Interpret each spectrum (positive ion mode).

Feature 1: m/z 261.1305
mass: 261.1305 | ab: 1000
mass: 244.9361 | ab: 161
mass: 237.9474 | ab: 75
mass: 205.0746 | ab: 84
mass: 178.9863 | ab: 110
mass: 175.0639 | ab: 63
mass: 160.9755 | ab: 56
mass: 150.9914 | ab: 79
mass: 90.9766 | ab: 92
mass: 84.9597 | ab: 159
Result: The ion is C10H22NaO6+. Another ion of the same compound would help confirm this. Eluted at 156 s.

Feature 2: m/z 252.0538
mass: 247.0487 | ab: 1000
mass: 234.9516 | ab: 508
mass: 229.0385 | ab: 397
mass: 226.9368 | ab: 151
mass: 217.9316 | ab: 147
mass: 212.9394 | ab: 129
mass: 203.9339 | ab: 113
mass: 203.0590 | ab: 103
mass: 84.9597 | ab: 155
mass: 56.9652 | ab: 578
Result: Reads as calcium adduct ion (CaC10H14NO4+). (p = 0.74). Eluted at 158 s.

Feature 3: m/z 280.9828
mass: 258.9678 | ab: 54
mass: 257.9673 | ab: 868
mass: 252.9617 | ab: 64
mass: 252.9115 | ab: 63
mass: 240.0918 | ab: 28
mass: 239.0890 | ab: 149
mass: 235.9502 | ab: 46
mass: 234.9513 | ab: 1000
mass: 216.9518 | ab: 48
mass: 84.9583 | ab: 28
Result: Reads as inorganic or metal-containing ion. (p = 0.80). Eluted at 158 s.

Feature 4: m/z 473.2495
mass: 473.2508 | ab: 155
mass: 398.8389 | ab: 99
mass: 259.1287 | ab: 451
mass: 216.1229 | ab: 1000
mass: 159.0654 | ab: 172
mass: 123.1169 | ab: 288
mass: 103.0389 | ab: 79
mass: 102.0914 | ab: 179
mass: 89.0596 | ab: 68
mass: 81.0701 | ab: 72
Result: By mass alone: 159.0654 C7H11O4+, 123.1169 C9H15+, 103.0389 C4H7O3+, 102.0914 C5H12NO+, 89.0596 C4H9O2+, 81.0701 C6H9+. Tentative formulas, best first: C22H37N2O9+ 0.46. Eluted at 159 s.

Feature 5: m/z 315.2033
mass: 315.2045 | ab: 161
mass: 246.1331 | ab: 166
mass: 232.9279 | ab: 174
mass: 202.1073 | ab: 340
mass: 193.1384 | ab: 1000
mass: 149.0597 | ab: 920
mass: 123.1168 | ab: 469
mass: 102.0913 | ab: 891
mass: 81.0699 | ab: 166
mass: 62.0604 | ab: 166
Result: By mass alone: 123.1168 C9H15+, 102.0913 C5H12NO+, 81.0699 C6H9+, 62.0604 C2H8NO+. Eluted at 162 s.

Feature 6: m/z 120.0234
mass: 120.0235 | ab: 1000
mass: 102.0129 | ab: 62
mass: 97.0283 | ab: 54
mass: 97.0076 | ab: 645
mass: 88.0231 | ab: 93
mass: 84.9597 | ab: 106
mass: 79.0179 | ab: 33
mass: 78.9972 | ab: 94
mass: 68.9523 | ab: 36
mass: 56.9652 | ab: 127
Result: Not annotated. Eluted at 165 s.

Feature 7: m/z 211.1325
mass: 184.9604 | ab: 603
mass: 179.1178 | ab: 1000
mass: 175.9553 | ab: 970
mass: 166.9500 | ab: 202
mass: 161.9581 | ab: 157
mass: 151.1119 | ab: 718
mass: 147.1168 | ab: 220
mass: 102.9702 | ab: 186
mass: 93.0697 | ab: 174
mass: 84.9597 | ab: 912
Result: The ion is C12H19O3+. A better scan would help confirm this. Some main peaks are unassigned, so the spectrum may be mixed. Eluted at 166 s.

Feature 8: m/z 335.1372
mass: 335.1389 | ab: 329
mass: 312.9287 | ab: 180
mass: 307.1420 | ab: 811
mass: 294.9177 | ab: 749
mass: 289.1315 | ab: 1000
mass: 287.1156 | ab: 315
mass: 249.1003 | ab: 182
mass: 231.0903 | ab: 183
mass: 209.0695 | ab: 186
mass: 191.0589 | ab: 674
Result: Reads as metal adduct ion. (p = 0.82). Eluted at 176 s.

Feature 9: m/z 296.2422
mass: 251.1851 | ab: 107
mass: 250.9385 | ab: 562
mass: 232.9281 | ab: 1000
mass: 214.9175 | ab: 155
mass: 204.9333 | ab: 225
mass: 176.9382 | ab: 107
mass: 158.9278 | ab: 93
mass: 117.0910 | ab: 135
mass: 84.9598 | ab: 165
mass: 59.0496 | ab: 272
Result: Reads as inorganic or metal-containing ion. A better scan would help confirm this. (p = 0.75). Eluted at 176 s.

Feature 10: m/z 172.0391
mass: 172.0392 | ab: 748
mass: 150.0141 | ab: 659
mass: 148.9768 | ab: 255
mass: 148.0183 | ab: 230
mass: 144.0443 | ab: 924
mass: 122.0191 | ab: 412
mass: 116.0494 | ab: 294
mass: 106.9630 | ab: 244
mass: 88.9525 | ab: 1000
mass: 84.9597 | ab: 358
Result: Likely formula C10H5NO2 ([M+H]+, ion C10H6NO2+). Some main peaks are unassigned, so the spectrum may be mixed. Eluted at 177 s.

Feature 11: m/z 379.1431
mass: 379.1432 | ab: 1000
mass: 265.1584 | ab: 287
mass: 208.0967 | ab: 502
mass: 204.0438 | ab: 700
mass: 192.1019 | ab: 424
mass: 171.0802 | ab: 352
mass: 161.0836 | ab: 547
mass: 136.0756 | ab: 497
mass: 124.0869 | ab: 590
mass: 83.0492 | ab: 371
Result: By mass alone: 136.0756 C8H10NO+, 124.0869 C6H10N3+, 83.0492 C5H7O+. Eluted at 177 s.

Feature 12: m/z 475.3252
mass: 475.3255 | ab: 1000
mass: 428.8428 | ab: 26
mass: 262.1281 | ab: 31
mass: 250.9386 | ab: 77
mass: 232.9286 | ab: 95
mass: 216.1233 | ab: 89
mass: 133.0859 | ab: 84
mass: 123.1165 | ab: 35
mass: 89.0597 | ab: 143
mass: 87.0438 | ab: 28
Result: Tentatively O=C1CCCCCNC(=O)CCCCCNC(=O)CCCCCNC(=O)CCCCCN1 (C24H44N4O4, [M+Na]+). Another ion of the same compound would help confirm this. (p = 0.64). Eluted at 178 s.
Peaks:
87.0438 C4H7O2+
123.1165 C9H15+
216.1233 C10H18NO4+
262.1281 C12H19N2NaO3+•
475.3255 C24H44N4NaO4+ precursor

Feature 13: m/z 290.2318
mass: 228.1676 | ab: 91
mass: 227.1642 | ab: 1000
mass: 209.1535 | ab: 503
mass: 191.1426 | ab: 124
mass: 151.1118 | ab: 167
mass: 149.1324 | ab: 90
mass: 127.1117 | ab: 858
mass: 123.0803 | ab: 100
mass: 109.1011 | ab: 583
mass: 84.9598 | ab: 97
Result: Likely formula C15H28O4 ([M+NH4]+, ion C15H32NO4+). (p = 0.83). Eluted at 178 s.
Peaks:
109.1011 C8H13+ loss of C7H19NO4
123.0803 C8H11O+ loss of C7H21NO3
127.1117 C8H15O+ loss of C7H17NO3
149.1324 C11H17+ loss of C4H15NO4
151.1118 C10H15O+ loss of C5H17NO3
191.1426 C13H19O+ loss of C2H13NO3
209.1535 C13H21O2+ loss of C2H11NO2
227.1642 C13H23O3+ loss of C2H9NO

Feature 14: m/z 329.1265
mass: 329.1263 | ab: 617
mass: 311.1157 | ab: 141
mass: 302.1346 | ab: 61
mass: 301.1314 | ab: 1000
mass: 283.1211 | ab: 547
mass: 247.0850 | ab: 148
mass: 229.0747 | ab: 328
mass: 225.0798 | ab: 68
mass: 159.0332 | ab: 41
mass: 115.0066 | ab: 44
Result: Reads as metal adduct ion. (p = 0.79). Eluted at 179 s.

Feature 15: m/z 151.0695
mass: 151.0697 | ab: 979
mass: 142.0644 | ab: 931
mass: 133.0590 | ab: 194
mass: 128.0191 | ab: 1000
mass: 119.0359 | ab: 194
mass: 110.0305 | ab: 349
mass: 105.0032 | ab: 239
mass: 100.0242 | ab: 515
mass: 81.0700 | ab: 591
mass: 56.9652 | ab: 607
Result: Mass differences fit H2O to 133.0590. Eluted at 179 s.

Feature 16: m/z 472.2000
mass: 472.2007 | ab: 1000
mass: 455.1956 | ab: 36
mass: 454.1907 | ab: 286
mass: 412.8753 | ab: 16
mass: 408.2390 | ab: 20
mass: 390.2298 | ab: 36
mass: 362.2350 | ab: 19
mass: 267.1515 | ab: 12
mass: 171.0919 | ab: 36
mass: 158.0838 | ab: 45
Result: Mass differences fit H2O to 454.1907. By mass alone: 171.0919 C11H11N2+. Tentative formulas, best first: C25H31ClN3O4+ 0.32. Eluted at 180 s.

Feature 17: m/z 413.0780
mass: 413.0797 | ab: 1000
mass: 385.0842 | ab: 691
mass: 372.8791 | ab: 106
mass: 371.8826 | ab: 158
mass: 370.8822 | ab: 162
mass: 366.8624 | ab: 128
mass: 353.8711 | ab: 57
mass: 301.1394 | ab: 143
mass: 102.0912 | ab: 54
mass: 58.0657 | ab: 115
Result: Mass differences fit CO to 385.0842. By mass alone: 102.0912 C5H12NO+, 58.0657 C3H8N+. Eluted at 181 s.

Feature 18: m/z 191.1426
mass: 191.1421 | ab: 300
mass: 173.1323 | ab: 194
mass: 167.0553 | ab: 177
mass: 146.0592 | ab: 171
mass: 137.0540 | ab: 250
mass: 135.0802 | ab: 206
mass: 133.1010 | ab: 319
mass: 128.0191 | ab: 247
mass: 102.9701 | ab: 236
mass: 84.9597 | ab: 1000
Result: The ion is C13H19O+. Another ion of the same compound would help confirm this. Some main peaks are unassigned, so the spectrum may be mixed. Eluted at 181 s.

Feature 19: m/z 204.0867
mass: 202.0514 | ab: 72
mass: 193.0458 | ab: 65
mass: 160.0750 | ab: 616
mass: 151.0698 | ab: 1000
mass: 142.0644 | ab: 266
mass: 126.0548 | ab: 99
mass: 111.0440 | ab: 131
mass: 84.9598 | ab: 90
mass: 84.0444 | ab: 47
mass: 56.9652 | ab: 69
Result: The ion is C8H14NO5+. A better scan would help confirm this. Some main peaks are unassigned, so the spectrum may be mixed. Eluted at 181 s.

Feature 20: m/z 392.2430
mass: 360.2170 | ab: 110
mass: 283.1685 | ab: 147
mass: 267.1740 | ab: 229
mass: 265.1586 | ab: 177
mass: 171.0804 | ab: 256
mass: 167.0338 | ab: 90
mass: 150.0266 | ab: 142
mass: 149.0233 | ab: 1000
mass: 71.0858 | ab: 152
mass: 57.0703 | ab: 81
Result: Ion formula probably C22H34NO5+. (p = 0.77). Eluted at 182 s.
Peaks:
57.0703 C4H9+
71.0858 C5H11+
149.0233 C8H5O3+
167.0338 C8H7O4+
171.0804 C12H11O+
265.1586 C19H21O+ loss of C3H13NO4
267.1740 C19H23O+ loss of C3H11NO4
283.1685 C19H23O2+ loss of C3H11NO3
360.2170 C21H30NO4+ loss of CH4O

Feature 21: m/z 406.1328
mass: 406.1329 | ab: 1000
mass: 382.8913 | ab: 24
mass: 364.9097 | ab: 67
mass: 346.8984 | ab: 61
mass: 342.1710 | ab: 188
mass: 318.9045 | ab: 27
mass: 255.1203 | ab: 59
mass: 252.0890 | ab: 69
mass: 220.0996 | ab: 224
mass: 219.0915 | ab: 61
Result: Tentative formulas, best first: C20H24NO6S+ 0.09. Eluted at 184 s.

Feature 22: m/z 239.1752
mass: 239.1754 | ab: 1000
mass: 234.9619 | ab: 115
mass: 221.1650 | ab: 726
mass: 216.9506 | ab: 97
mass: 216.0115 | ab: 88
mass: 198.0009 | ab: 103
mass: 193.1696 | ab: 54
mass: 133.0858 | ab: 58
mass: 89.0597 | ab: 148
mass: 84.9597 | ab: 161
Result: The ion is C13H23N2O2+. A better scan would help confirm this. (p = 0.96). Eluted at 186 s.
Peaks:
193.1696 C12H21N2+ loss of CH2O2
221.1650 C13H21N2O+ loss of H2O
239.1754 C13H23N2O2+ precursor

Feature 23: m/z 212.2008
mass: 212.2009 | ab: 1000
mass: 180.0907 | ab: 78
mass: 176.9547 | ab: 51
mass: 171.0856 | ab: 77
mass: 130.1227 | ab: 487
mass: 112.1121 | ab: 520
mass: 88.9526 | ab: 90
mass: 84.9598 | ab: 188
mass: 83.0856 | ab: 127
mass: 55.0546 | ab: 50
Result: Ion formula probably C13H26NO+. This spectrum alone may not be enough to confirm it. (p = 0.84). Eluted at 190 s.
Chance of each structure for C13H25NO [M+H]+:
N-cyclohexyl-N-methylcyclohexanamine oxide, C[N+]([O-])(C1CCCCC1)C1CCCCC1 (in silico) (0.06)
2-[cyclohexyl(methyl)amino]cyclohexan-1-ol, CN(C1CCCCC1)C1CCCCC1O (0.05)
other (0.89)
Peaks:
55.0546 C4H7+ loss of C9H19NO
83.0856 C6H11+ loss of C7H15NO
112.1121 C7H14N+ loss of C6H12O
130.1227 C7H16NO+ loss of C6H10
212.2009 C13H26NO+ precursor

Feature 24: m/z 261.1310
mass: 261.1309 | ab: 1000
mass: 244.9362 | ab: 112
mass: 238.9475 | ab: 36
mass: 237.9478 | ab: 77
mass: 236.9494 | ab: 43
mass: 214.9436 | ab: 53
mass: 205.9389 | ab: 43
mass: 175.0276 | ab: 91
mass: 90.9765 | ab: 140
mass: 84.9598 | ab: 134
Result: Ion formula probably C10H22NaO6+. Another ion of the same compound would help confirm this. Eluted at 192 s.

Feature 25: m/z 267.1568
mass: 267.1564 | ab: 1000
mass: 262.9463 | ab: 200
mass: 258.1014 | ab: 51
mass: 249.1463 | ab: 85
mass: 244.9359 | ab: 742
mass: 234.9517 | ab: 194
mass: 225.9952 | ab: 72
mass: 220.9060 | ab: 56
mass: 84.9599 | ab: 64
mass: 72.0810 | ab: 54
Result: Ion formula probably C13H24NaO4+. This spectrum alone may not be enough to confirm it. Some main peaks are unassigned, so the spectrum may be mixed. Eluted at 197 s.

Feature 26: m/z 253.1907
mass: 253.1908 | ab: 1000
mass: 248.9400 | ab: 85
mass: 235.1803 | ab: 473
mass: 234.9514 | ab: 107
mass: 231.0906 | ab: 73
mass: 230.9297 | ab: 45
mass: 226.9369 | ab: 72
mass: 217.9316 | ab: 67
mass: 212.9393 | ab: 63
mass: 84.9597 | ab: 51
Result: Ion formula probably C14H25N2O2+. Eluted at 198 s.

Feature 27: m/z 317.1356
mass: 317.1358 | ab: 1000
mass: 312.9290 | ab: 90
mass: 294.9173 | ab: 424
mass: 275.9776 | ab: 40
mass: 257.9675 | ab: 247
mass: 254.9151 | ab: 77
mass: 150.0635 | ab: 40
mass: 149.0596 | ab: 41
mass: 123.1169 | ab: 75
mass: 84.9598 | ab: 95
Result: By mass alone: 123.1169 C9H15+. Eluted at 199 s.

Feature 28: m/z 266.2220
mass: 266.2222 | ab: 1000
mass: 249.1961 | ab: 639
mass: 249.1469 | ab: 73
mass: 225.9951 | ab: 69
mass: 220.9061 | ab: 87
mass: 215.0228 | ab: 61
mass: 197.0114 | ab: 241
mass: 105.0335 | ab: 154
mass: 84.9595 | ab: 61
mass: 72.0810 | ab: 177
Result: Mass differences fit NH3 to 249.1961. By mass alone: 72.0810 C4H10N+. Eluted at 202 s.

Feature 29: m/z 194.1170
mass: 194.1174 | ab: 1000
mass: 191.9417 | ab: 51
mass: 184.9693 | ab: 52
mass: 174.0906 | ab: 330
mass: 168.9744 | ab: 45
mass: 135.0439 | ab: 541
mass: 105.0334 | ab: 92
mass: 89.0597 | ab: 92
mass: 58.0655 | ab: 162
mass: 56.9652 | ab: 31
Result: Likely formula C11H15NO2 ([M+H]+, ion C11H16NO2+). (p = 0.79). Eluted at 203 s.
Peaks:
58.0655 C3H8N+ loss of C8H8O2
105.0334 C7H5O+ loss of C4H11NO
135.0439 C8H7O2+ loss of C3H9N
194.1174 C11H16NO2+ precursor

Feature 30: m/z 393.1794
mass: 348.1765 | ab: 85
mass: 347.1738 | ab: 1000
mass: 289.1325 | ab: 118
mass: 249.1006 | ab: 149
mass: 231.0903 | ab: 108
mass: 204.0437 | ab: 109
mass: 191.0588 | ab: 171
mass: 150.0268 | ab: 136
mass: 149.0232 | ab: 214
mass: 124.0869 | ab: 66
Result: Mass differences fit CH2O2 to 347.1738. By mass alone: 124.0869 C6H10N3+. Eluted at 205 s.

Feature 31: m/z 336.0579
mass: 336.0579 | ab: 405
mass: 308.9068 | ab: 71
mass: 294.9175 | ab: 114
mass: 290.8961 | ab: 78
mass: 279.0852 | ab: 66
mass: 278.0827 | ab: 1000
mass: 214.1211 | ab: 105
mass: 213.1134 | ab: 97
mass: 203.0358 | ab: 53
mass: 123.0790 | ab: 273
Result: Unassigned. Eluted at 209 s.

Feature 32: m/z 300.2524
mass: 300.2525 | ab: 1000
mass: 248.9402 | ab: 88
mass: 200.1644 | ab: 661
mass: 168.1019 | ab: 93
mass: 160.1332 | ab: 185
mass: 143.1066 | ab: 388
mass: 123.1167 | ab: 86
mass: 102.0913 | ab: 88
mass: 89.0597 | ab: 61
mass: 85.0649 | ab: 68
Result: By mass alone: 160.1332 C8H18NO2+, 143.1066 C8H15O2+, 123.1167 C9H15+, 102.0913 C5H12NO+, 89.0597 C4H9O2+, 85.0649 C5H9O+. Tentative formulas, best first: C17H34NO3+ 0.25. Eluted at 210 s.

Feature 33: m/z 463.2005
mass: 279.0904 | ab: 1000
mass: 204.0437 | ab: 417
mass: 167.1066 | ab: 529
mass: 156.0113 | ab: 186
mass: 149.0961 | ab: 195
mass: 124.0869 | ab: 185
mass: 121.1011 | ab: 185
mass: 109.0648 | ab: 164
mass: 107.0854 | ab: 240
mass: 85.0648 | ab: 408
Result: Likely formula C22H30N4O5S ([M+H]+, ion C22H31N4O5S+). (p = 0.71). Eluted at 211 s.
Peaks:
85.0648 C5H9O+
107.0854 C8H11+
109.0648 C7H9O+
121.1011 C9H13+
124.0869 C6H10N3+
149.0961 C10H13O+
156.0113 C6H6NO2S+
167.1066 C10H15O2+
279.0904 C12H15N4O2S+ loss of C10H16O3

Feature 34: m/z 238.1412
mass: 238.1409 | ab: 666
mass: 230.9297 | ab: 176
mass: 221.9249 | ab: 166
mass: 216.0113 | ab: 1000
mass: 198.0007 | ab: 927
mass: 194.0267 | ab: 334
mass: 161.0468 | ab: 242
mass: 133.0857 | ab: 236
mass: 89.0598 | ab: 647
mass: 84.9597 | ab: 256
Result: The ion is C11H21NNaO3+. Another ion of the same compound would help confirm this. Some main peaks are unassigned, so the spectrum may be mixed. Eluted at 215 s.

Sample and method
Mass spectrometer: Q Exactive
Study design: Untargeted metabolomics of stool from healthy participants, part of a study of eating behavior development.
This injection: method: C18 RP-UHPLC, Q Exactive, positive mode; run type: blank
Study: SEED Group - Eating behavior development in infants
